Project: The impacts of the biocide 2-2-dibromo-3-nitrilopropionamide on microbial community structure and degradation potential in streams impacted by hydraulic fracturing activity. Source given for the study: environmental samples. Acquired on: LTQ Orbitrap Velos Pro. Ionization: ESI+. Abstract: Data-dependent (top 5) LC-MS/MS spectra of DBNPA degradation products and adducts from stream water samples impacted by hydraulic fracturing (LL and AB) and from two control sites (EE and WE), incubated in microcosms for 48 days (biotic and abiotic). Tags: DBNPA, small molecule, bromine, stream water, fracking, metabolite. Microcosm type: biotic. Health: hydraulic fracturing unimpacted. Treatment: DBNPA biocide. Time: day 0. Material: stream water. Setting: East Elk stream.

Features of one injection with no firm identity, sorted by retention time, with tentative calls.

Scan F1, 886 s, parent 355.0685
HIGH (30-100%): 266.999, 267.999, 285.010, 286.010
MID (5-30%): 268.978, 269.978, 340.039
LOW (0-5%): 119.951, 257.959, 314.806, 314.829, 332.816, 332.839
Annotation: Likely siloxane background ion.

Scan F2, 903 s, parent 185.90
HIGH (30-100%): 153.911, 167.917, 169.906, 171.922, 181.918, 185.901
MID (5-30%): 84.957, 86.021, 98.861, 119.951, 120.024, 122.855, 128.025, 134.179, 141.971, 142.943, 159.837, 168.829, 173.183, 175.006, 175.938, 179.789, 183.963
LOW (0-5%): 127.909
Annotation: Likely inorganic or metal-containing ion.

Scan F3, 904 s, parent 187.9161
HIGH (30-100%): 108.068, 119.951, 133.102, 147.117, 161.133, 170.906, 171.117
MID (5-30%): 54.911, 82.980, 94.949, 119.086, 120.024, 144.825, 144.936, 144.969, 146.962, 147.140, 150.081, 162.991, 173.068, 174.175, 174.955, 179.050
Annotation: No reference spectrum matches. No formula scored well.

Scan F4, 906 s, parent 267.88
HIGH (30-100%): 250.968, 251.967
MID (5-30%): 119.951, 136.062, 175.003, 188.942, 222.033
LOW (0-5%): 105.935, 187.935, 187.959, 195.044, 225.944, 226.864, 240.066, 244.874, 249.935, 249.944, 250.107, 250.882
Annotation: Likely inorganic or metal-containing ion.

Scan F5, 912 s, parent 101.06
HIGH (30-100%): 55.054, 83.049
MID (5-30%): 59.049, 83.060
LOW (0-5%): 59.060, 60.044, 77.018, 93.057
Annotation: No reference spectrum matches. No formula scored well.

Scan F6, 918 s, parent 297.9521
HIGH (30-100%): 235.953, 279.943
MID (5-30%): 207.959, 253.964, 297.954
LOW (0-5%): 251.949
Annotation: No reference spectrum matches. No formula scored well.

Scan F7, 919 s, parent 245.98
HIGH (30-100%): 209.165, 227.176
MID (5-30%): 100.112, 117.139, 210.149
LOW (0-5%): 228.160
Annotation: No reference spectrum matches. No formula scored well.

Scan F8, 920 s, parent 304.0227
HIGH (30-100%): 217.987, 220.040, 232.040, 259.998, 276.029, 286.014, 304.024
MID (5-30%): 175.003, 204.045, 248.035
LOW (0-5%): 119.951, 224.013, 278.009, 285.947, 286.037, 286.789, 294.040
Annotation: Likely metal adduct ion.

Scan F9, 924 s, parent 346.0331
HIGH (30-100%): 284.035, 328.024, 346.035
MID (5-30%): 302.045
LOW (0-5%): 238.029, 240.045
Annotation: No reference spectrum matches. No formula scored well.

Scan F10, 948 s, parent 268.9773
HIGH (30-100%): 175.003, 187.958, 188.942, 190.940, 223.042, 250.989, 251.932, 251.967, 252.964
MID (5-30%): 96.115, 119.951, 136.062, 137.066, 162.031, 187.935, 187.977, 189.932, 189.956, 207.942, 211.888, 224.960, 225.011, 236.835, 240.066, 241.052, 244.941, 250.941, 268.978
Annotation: Likely inorganic or metal-containing ion.

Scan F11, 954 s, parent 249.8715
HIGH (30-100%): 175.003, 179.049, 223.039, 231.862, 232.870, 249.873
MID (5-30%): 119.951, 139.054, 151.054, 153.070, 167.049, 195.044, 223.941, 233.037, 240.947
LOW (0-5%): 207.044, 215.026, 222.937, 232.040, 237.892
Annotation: Likely inorganic or metal-containing ion. This scan alone may not settle the call.

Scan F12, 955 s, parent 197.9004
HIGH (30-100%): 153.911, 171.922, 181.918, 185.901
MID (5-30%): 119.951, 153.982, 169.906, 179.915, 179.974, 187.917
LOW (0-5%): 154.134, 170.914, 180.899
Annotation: Likely inorganic or metal-containing ion.

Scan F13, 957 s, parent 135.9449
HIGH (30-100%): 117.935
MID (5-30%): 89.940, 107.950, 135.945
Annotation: Likely inorganic or metal-containing ion.

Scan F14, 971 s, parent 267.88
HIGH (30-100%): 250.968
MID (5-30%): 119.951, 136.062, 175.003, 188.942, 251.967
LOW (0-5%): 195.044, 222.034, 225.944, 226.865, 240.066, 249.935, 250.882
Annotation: Likely inorganic or metal-containing ion.

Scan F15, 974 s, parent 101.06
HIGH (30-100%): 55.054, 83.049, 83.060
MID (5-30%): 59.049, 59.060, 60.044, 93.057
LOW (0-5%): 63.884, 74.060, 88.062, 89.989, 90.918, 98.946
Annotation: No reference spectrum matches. No formula scored well.

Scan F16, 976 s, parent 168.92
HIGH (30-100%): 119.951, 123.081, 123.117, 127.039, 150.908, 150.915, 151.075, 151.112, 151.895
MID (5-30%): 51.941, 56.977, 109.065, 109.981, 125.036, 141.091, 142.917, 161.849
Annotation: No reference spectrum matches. No formula scored well.

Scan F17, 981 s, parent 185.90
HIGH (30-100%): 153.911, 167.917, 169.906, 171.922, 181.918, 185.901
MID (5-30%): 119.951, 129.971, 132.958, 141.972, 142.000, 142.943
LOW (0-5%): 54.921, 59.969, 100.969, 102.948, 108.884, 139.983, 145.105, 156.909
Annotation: Likely inorganic or metal-containing ion.

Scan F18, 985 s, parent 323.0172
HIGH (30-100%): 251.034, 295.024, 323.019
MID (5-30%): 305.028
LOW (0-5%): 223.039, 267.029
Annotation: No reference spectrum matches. No formula scored well.

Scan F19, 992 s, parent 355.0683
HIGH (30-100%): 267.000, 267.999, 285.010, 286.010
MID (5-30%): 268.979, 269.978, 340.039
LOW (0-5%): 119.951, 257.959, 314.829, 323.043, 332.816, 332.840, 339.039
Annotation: Likely siloxane background ion.
